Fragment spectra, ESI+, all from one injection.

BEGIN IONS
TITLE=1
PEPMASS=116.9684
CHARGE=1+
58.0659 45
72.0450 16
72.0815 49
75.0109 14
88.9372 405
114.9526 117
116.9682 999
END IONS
Reads as inorganic or metal-containing ion. Estimated probability 0.80. RT 0.5 min.

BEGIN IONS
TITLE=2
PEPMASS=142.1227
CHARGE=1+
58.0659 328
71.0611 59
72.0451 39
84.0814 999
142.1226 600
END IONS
C8H16NO+; most likely C8H15NO as [M+H]+. No structure assigned. Estimated probability 0.72. RT 0.5 min.

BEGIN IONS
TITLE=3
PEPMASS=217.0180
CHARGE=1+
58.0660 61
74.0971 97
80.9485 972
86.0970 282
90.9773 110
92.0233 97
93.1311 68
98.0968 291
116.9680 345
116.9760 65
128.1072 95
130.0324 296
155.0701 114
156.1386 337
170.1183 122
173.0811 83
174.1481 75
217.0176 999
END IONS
Reads as inorganic or metal-containing ion. A better scan would help confirm this. Estimated probability 0.78. RT 0.5 min.

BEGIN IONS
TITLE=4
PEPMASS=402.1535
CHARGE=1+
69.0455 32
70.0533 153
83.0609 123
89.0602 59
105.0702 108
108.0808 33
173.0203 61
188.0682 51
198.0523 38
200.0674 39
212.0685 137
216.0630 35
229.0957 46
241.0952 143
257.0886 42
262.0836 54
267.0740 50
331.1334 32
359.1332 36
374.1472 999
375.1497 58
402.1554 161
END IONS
Fragments with one fitting formula: 105.0702 C8H9+, 89.0602 C4H9O2+, 83.0609 C4H7N2+. Tentative formulas, best first: C15H22ClN9NaO+, score 0.40. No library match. RT 0.6 min.

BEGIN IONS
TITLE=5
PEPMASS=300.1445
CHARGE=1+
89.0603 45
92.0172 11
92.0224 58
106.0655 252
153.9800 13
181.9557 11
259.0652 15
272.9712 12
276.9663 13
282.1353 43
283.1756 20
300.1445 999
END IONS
Losses from the precursor: H2O to 282.1353. Tentative formulas, best first: C14H22NO6+, score 0.89. Top candidate: [M+H]+ of C14H21NO6. Assuming C14H22NO6+: main product ions: 282.1353 C14H20NO5+, 106.0655 C7H8N+, 89.0603 C4H9O2+. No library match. RT 0.6 min.

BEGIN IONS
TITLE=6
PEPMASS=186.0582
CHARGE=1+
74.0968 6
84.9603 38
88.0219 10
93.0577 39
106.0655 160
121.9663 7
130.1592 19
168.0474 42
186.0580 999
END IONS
Losses from the precursor: H2O to 168.0474. Assigned ions: 168.0474 C8H10NOS+, 106.0655 C7H8N+, 88.0219 C3H6NS+. Best ion formula, uncertain: C8H12NO2S+. Estimated probability 0.62. RT 0.6 min.

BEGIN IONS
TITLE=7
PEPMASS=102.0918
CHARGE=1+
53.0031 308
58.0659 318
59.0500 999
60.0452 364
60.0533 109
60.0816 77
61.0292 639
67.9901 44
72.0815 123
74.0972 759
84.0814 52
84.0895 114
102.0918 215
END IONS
Losses from the precursor: CO to 74.0972, CH2O to 72.0815, C3H6 to 60.0452. Best ion formula, uncertain: C5H12NO+. Estimated probability 0.90. RT 0.7 min.

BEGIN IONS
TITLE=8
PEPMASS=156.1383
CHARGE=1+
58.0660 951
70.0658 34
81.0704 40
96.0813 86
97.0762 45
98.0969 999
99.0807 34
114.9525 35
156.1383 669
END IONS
Fragment formulas: 98.0969 C6H12N+, 96.0813 C6H10N+, 81.0704 C6H9+, 58.0660 C3H8N+. Tentatively Triacetonamine, CC1(C)CC(=O)CC(C)(C)N1 (C9H17NO, [M+H]+). Estimated probability 0.66. RT 0.7 min.
Chance of each structure for C9H17NO [M+H]+: 0.66 Triacetonamine, CC1(C)CC(=O)CC(C)(C)N1; 0.34 none of these

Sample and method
Organism or sample type: Homo sapiens
Mass spectrometer: Q-Exactive MS
Study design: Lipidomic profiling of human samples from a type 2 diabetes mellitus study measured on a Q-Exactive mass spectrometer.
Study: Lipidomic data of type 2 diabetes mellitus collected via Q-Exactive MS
